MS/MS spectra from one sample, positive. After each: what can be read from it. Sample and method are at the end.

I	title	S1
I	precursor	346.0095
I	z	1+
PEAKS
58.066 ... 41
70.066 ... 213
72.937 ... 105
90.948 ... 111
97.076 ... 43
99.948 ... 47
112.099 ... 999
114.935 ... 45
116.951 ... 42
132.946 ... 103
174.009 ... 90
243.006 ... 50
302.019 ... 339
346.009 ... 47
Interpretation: Reads as iron adduct ion (FeC10H14N2O8+). It comes off at 4.6 min.

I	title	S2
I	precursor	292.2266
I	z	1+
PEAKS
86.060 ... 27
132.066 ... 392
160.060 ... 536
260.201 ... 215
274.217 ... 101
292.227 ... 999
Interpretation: The ion is C18H30NO2+. A better scan would help confirm this. It comes off at 4.5 min.

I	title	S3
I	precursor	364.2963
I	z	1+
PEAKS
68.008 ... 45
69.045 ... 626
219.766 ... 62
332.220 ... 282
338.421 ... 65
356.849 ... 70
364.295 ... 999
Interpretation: Best ion formula, uncertain: C21H38N3O2+. A better scan would help confirm this. It comes off at 4.4 min.
Peaks: 69.045: C3H5N2+; 364.295: C21H38N3O2+ precursor

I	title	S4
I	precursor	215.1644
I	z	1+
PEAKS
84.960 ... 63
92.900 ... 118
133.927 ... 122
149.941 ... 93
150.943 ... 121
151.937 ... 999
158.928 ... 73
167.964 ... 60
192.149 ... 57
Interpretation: Reads as inorganic or metal-containing ion. It comes off at 4.7 min.

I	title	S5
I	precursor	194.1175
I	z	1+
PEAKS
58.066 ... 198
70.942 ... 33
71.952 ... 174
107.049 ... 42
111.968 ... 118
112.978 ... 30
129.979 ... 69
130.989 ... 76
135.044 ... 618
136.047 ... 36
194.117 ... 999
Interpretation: Likely formula C11H16NO2 ([M]+, ion C11H16NO2+). It comes off at 4.7 min.
Possible structures for C11H16NO2 [M]+ (probability): (4-carboxyphenyl)methyl-trimethylazanium, C[N+](C)(C)Cc1ccc(C(=O)O)cc1, p=48%; (3-carboxyphenyl)methyl-trimethylazanium, C[N+](C)(C)Cc1cccc(C(=O)O)c1, p=3%; something else, p=49%
Peaks: 58.066: C3H8N+; 107.049: C7H7O+; 135.044: C8H7O2+; 194.117: C11H16NO2+ precursor

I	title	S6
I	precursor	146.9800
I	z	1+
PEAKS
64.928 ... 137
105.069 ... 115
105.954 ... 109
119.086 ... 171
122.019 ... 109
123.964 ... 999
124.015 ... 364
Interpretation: Reads as inorganic or metal-containing ion. A better scan would help confirm this. It comes off at 4.7 min.

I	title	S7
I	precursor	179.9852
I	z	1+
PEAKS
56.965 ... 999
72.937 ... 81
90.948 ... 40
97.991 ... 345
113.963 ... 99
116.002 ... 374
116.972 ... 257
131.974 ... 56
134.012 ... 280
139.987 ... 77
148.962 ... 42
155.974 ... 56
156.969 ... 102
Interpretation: Reads as inorganic or metal-containing ion. It comes off at 4.7 min.

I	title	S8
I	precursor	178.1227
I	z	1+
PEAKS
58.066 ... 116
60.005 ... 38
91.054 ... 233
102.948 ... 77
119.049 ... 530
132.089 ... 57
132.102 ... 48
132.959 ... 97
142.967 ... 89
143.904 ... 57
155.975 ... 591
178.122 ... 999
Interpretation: The ion is C11H16NO+. It comes off at 4.7 min.
Possible structures for C11H16NO [M]+ (probability): trimethyl(phenacyl)azanium, C[N+](C)(C)CC(=O)c1ccccc1, p=23%; (3-formylphenyl)methyl-trimethylazanium, C[N+](C)(C)Cc1cccc(C=O)c1, p=18%; (2-formylphenyl)methyl-trimethylazanium, C[N+](C)(C)Cc1ccccc1C=O, p=17%; (4-formylphenyl)methyl-trimethylazanium, C[N+](C)(C)Cc1ccc(C=O)cc1, p=4%; something else, p=38%
Peaks: 58.066: C3H8N+; 91.054: C7H7+; 119.049: C8H7O+; 178.122: C11H16NO+ precursor

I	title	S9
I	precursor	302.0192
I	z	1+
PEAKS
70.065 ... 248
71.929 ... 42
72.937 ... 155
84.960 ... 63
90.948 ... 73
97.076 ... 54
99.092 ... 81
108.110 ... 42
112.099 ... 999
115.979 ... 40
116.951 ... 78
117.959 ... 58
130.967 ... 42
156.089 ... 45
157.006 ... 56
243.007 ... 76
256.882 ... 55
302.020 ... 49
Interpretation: Low-mass fragments fit 99.092 C5H11N2+, 97.076 C5H9N2+, 70.065 C4H8N+. It comes off at 4.7 min.

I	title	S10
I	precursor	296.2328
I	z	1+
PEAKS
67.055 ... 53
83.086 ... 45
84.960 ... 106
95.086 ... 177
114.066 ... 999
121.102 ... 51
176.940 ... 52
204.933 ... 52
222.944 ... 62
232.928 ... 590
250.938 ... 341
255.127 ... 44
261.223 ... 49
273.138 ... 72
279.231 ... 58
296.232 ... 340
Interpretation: Low-mass fragments fit 121.102 C9H13+, 114.066 C4H8N3O+, 95.086 C7H11+, 67.055 C5H7+. It comes off at 4.6 min.

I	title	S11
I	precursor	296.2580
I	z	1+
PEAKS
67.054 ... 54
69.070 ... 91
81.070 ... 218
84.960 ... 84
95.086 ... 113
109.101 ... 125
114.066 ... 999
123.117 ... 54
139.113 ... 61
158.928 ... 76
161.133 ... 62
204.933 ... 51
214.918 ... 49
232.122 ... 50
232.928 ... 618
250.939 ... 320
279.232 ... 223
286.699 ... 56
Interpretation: Best ion formula, uncertain: C18H34NO2+. Another ion of the same compound would help confirm this. It comes off at 4.6 min.

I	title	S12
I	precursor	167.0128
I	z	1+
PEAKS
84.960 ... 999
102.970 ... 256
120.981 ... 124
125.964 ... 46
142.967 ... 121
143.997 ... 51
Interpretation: Reads as inorganic or metal-containing ion. It comes off at 4.5 min.

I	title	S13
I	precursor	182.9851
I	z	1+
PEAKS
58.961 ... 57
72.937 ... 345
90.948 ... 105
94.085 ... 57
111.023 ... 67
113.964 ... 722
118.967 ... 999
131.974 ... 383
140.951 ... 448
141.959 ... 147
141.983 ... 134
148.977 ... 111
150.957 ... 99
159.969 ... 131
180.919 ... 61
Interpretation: Reads as inorganic or metal-containing ion. It comes off at 4.5 min.

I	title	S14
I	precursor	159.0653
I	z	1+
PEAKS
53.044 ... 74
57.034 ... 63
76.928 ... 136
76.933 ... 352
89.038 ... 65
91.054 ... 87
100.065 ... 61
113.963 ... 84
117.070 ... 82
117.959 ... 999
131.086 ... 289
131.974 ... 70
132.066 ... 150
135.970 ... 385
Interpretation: Reads as inorganic or metal-containing ion. It comes off at 4.5 min.

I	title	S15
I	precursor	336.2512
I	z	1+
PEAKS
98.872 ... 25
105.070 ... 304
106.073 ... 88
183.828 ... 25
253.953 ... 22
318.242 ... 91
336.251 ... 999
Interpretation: Best ion formula, uncertain: C18H35NNaO3+. Another ion of the same compound would help confirm this. It comes off at 4.6 min.
Peaks: 105.070: C8H9+; 336.251: C18H35NNaO3+ precursor

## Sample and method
Species: Homo sapiens
Acquired on: Q Exactive
Run details: clinical group: sleep deprivation; time: Visit1; extract: methanol-water (4:1); material: blood plasma; method: C18 positive mode Q Exactive; sampling clock time: 5:20
Dataset: ONR Primary - Human-Plasma
Accession: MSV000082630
